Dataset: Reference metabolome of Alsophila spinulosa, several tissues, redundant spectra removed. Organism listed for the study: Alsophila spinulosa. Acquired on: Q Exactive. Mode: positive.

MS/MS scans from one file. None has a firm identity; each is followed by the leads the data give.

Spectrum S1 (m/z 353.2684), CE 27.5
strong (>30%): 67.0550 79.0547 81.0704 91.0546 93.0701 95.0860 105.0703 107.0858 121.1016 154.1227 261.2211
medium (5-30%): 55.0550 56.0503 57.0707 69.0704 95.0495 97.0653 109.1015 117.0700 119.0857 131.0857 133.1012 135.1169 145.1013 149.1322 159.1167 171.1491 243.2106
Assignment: A weak lead: MG 18:3, C21H36O4, [M+H]+. (p = 0.55).
Assigned peaks: 55.0550 C4H7+ | 57.0707 C4H9+ | 67.0550 C5H7+ | 69.0704 C5H9+ | 79.0547 C6H7+ | 81.0704 C6H9+ | 91.0546 C7H7+ | 93.0701 C7H9+ | 95.0495 C6H7O+ | 95.0860 C7H11+ | 97.0653 C6H9O+ | 105.0703 C8H9+ | 107.0858 C8H11+ | 109.1015 C8H13+ | 117.0700 C9H9+ | 119.0857 C9H11+ | 121.1016 C9H13+ | 131.0857 C10H11+ | 133.1012 C10H13+ | 135.1169 C10H15+ | 145.1013 C11H13+ | 149.1322 C11H17+ | 159.1167 C12H15+ | 243.2106 C18H27+ | 261.2211 C18H29O+ (loss of C3H8O3)

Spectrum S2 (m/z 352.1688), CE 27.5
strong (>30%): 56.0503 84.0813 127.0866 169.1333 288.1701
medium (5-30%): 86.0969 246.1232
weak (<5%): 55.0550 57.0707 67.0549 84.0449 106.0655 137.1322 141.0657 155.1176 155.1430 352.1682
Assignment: Fragments with one fitting formula: 169.1333 C9H17N2O+, 127.0866 C6H11N2O+, 86.0969 C5H12N+, 84.0813 C5H10N+. No formula scored well. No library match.

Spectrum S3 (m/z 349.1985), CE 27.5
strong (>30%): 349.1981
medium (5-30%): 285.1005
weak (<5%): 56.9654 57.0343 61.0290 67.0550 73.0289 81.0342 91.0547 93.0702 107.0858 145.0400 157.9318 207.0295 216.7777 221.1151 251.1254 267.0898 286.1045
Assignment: Tentative composition C18H30NaO5+.

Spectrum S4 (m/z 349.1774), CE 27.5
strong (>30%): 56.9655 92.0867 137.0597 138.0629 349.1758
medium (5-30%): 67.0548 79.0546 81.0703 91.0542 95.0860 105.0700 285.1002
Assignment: Fragments with one fitting formula: 105.0700 C8H9+, 95.0860 C7H11+, 91.0542 C7H7+, 81.0703 C6H9+, 79.0546 C6H7+, 67.0548 C5H7+. No formula scored well. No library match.

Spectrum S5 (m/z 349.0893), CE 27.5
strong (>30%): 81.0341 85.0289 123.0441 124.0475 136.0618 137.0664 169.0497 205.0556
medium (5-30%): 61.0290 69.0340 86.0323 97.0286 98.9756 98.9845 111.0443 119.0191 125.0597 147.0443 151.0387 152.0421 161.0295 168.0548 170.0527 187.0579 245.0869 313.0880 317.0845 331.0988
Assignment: Tentative composition C15H18NaO8+.

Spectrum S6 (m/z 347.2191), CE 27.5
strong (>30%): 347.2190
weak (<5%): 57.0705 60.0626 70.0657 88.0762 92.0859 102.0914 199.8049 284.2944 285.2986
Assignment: Fragments with one fitting formula: 102.0914 C5H12NO+, 88.0762 C4H10NO+, 70.0657 C4H8N+. No formula scored well. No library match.

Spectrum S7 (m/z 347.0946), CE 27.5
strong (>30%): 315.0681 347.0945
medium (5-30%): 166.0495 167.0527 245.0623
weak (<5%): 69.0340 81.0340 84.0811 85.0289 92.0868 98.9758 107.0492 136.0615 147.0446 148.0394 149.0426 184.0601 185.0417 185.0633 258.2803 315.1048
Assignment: Losses from the precursor: CH4O to 315.0681. Fragments with one fitting formula: 81.0340 C5H5O+, 69.0340 C4H5O+. No formula scored well. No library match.

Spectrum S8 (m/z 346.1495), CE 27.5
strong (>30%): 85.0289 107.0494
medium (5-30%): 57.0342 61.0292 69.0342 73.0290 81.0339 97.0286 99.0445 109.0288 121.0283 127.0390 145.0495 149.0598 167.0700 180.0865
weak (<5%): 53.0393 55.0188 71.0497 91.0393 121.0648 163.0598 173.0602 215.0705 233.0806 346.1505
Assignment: [M+NH4]+ of C15H20O8; a weak lead is O=C(O)CCc1ccc(OC2OC(CO)C(O)C(O)C2O)cc1 or something close to it. Likely class: Organooxygen compounds. (p = 0.56).
Assigned peaks: 55.0188 C3H3O+ | 57.0342 C3H5O+ | 61.0292 C2H5O2+ | 69.0342 C4H5O+ | 71.0497 C4H7O+ | 73.0290 C3H5O2+ | 81.0339 C5H5O+ | 85.0289 C4H5O2+ | 97.0286 C5H5O2+ | 99.0445 C5H7O2+ | 107.0494 C7H7O+ | 109.0288 C6H5O2+ | 121.0283 C7H5O2+ | 127.0390 C6H7O3+ | 145.0495 C6H9O4+ | 149.0598 C9H9O2+ | 167.0700 C9H11O3+ | 180.0865 C6H14NO5+ | 346.1505 C15H24NO8+ (precursor)
Possible structures for C15H20O8 [M+NH4]+ (probability): O=C(O)CCc1ccc(OC2OC(CO)C(O)C(O)C2O)cc1 0.56 | COC(=O)Cc1ccc(OC2OC(CO)C(O)C(O)C2O)cc1 0.11 | Dihydromelilotoside, O=C(O)CCc1ccccc1OC1OC(CO)C(O)C(O)C1O 0.04 | other 0.29

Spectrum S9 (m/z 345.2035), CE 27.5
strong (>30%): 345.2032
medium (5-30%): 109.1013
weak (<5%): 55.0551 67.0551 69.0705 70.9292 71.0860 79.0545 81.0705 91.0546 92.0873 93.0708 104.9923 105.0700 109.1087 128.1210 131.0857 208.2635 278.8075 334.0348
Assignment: Tentative composition C19H30NaO4+. (p = 0.73).
Assigned peaks: 55.0551 C4H7+ | 67.0551 C5H7+ | 69.0705 C5H9+ | 71.0860 C5H11+ | 79.0545 C6H7+ | 81.0705 C6H9+ | 91.0546 C7H7+ | 93.0708 C7H9+ | 105.0700 C8H9+ | 109.1013 C8H13+ | 131.0857 C10H11+ | 345.2032 C19H30NaO4+ (precursor)

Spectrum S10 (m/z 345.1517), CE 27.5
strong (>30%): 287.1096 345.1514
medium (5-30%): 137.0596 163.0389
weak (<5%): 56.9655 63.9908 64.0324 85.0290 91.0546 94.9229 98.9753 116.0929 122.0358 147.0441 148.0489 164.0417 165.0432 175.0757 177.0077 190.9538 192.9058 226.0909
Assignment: C14H26NaO8+; most likely C14H26O8 as [M+Na]+. No structure assigned. (p = 0.87).
Assigned peaks: 91.0546 C7H7+ | 137.0596 C8H9O2+ | 147.0441 C9H7O2+ | 163.0389 C9H7O3+ | 287.1096 C11H20NaO7+ (loss of C3H6O) | 345.1514 C14H26NaO8+ (precursor)

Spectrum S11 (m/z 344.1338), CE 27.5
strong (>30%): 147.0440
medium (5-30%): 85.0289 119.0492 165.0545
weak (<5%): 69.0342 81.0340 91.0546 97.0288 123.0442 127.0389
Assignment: [M+NH4]+ of C15H18O8; a weak lead is Coumaroyl Hexoside, O=C(C=Cc1ccc(O)cc1)OC1OC(CO)C(O)C(O)C1O or something close to it. (p = 0.55).
Assigned peaks: 69.0342 C4H5O+ | 85.0289 C4H5O2+ | 91.0546 C7H7+ | 119.0492 C8H7O+ | 147.0440 C9H7O2+ | 165.0545 C9H9O3+
Possible structures for C15H18O8 [M+NH4]+ (probability): Coumaroyl Hexoside, O=C(C=Cc1ccc(O)cc1)OC1OC(CO)C(O)C(O)C1O 0.55 | O=C(C=Cc1ccccc1O)OC1OC(CO)C(O)C(O)C1O 0.05 | O=C(C=Cc1ccc(O)cc1)OCC1OC(O)C(O)C(O)C1O 0.04 | O=C(O)C=Cc1ccc(OC2OC(CO)C(O)C(O)C2O)cc1 0.04 | other 0.32

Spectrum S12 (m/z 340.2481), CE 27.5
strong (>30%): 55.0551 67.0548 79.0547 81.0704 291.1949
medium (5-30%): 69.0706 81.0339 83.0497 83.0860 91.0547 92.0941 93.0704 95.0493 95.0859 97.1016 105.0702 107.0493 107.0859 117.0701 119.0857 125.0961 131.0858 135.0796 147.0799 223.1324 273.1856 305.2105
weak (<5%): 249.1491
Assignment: A weak lead: FA 18:4;O2 methyl ester, C19H30O4, [M+NH4]+. (p = 0.50).
Assigned peaks: 55.0551 C4H7+ | 67.0548 C5H7+ | 69.0706 C5H9+ | 79.0547 C6H7+ | 81.0339 C5H5O+ | 81.0704 C6H9+ | 83.0497 C5H7O+ | 83.0860 C6H11+ | 91.0547 C7H7+ | 93.0704 C7H9+ | 95.0493 C6H7O+ | 95.0859 C7H11+ | 97.1016 C7H13+ | 105.0702 C8H9+ | 107.0493 C7H7O+ | 107.0859 C8H11+ | 117.0701 C9H9+ | 119.0857 C9H11+ | 125.0961 C8H13O+ | 131.0858 C10H11+ | 135.0796 C9H11O+ | 147.0799 C10H11O+ | 223.1324 C13H19O3+ | 273.1856 C18H25O2+ (loss of CH9NO2) | 291.1949 C18H27O3+ (loss of CH7NO) | 305.2105 C19H29O3+ (loss of H2O + NH3)

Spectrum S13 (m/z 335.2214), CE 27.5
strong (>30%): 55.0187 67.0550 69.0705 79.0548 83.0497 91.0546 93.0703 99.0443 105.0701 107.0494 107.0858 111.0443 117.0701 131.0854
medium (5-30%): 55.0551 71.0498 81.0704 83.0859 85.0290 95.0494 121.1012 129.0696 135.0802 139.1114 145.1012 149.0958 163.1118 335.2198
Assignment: C20H31O4+; most likely C20H30O4 as [M+H]+. No structure assigned. (p = 0.74).
Assigned peaks: 55.0187 C3H3O+ | 55.0551 C4H7+ | 67.0550 C5H7+ | 69.0705 C5H9+ | 71.0498 C4H7O+ | 79.0548 C6H7+ | 81.0704 C6H9+ | 83.0497 C5H7O+ | 83.0859 C6H11+ | 85.0290 C4H5O2+ | 91.0546 C7H7+ | 93.0703 C7H9+ | 95.0494 C6H7O+ | 99.0443 C5H7O2+ | 105.0701 C8H9+ | 107.0494 C7H7O+ | 107.0858 C8H11+ | 111.0443 C6H7O2+ | 117.0701 C9H9+ | 121.1012 C9H13+ | 129.0696 C10H9+ | 131.0854 C10H11+ | 135.0802 C9H11O+ | 139.1114 C9H15O+ | 145.1012 C11H13+ | 149.0958 C10H13O+ | 163.1118 C11H15O+ | 335.2198 C20H31O4+ (precursor)

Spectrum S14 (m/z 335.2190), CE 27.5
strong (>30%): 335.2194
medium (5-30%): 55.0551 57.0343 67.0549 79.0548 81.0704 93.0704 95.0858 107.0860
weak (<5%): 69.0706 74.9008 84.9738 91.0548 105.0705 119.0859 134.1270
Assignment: C18H32NaO4+; most likely C18H32O4 as [M+Na]+. No structure assigned. (p = 0.74).
Assigned peaks: 55.0551 C4H7+ | 57.0343 C3H5O+ | 67.0549 C5H7+ | 69.0706 C5H9+ | 79.0548 C6H7+ | 81.0704 C6H9+ | 91.0548 C7H7+ | 93.0704 C7H9+ | 95.0858 C7H11+ | 105.0705 C8H9+ | 107.0860 C8H11+ | 119.0859 C9H11+ | 335.2194 C18H32NaO4+ (precursor)

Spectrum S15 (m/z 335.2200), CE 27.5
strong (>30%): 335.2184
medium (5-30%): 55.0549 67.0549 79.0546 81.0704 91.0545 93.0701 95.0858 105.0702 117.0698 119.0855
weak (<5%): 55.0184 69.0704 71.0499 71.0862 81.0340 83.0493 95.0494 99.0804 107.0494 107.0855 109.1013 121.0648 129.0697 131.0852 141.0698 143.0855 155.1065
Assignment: Fragments with one fitting formula: 155.1065 C9H15O2+, 143.0855 C11H11+, 131.0852 C10H11+, 129.0697 C10H9+, 121.0648 C8H9O+, 119.0855 C9H11+, 117.0698 C9H9+, 109.1013 C8H13+, 107.0855 C8H11+, 107.0494 C7H7O+, 105.0702 C8H9+, 99.0804 C6H11O+, 95.0858 C7H11+, 95.0494 C6H7O+, 93.0701 C7H9+, 91.0545 C7H7+, 83.0493 C5H7O+, 81.0704 C6H9+, 81.0340 C5H5O+, 79.0546 C6H7+, 69.0704 C5H9+, 55.0184 C3H3O+. No formula scored well. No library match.

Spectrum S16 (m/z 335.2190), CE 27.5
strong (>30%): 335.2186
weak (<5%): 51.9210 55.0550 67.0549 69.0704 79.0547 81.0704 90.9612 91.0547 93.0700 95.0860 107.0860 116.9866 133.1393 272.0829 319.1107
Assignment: Fragments with one fitting formula: 107.0860 C8H11+, 95.0860 C7H11+, 93.0700 C7H9+, 91.0547 C7H7+, 81.0704 C6H9+, 79.0547 C6H7+, 69.0704 C5H9+. No formula scored well. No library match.

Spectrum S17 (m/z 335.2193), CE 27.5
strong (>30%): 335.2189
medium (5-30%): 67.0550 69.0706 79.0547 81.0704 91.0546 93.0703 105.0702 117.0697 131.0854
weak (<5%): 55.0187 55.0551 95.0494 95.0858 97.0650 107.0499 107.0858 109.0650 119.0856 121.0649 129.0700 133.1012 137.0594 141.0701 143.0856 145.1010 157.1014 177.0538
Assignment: Tentative composition C18H32NaO4+. This spectrum alone may not be enough to confirm it. (p = 0.61).
Assigned peaks: 55.0187 C3H3O+ | 55.0551 C4H7+ | 67.0550 C5H7+ | 69.0706 C5H9+ | 79.0547 C6H7+ | 81.0704 C6H9+ | 91.0546 C7H7+ | 93.0703 C7H9+ | 95.0494 C6H7O+ | 95.0858 C7H11+ | 97.0650 C6H9O+ | 105.0702 C8H9+ | 107.0499 C7H7O+ | 107.0858 C8H11+ | 109.0650 C7H9O+ | 117.0697 C9H9+ | 119.0856 C9H11+ | 121.0649 C8H9O+ | 129.0700 C10H9+ | 131.0854 C10H11+ | 133.1012 C10H13+ | 137.0594 C8H9O2+ | 141.0701 C11H9+ | 143.0856 C11H11+ | 145.1010 C11H13+ | 157.1014 C12H13+ | 335.2189 C18H32NaO4+ (precursor)

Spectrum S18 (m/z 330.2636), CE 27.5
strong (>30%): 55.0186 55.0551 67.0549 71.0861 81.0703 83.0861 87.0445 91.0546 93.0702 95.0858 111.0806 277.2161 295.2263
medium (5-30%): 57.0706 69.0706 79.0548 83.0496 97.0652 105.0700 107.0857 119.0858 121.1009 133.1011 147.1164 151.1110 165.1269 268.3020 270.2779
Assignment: C18H36NO4+; most likely C18H32O4 as [M+NH4]+. No structure assigned. (p = 0.89).
Assigned peaks: 55.0186 C3H3O+ | 55.0551 C4H7+ | 57.0706 C4H9+ | 67.0549 C5H7+ | 69.0706 C5H9+ | 71.0861 C5H11+ | 79.0548 C6H7+ | 81.0703 C6H9+ | 83.0496 C5H7O+ | 83.0861 C6H11+ | 87.0445 C4H7O2+ | 91.0546 C7H7+ | 93.0702 C7H9+ | 95.0858 C7H11+ | 97.0652 C6H9O+ | 105.0700 C8H9+ | 107.0857 C8H11+ | 111.0806 C7H11O+ | 119.0858 C9H11+ | 121.1009 C9H13+ | 133.1011 C10H13+ | 147.1164 C11H15+ | 151.1110 C10H15O+ | 165.1269 C11H17O+ | 277.2161 C18H29O2+ (loss of 2 H2O + NH3) | 295.2263 C18H31O3+ (loss of H2O + NH3)

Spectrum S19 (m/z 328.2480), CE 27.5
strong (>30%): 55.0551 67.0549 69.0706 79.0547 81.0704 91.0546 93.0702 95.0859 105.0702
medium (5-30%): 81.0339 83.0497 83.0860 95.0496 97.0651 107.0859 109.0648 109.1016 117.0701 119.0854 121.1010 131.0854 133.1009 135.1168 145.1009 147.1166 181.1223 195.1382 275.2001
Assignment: C18H34NO4+; most likely C18H30O4 as [M+NH4]+. No structure assigned. (p = 0.89).
Assigned peaks: 55.0551 C4H7+ | 67.0549 C5H7+ | 69.0706 C5H9+ | 79.0547 C6H7+ | 81.0339 C5H5O+ | 81.0704 C6H9+ | 83.0497 C5H7O+ | 83.0860 C6H11+ | 91.0546 C7H7+ | 93.0702 C7H9+ | 95.0496 C6H7O+ | 95.0859 C7H11+ | 97.0651 C6H9O+ | 105.0702 C8H9+ | 107.0859 C8H11+ | 109.0648 C7H9O+ | 109.1016 C8H13+ | 117.0701 C9H9+ | 119.0854 C9H11+ | 121.1010 C9H13+ | 131.0854 C10H11+ | 133.1009 C10H13+ | 135.1168 C10H15+ | 145.1009 C11H13+ | 147.1166 C11H15+ | 181.1223 C11H17O2+ | 195.1382 C12H19O2+ | 275.2001 C18H27O2+ (loss of 2 H2O + NH3)
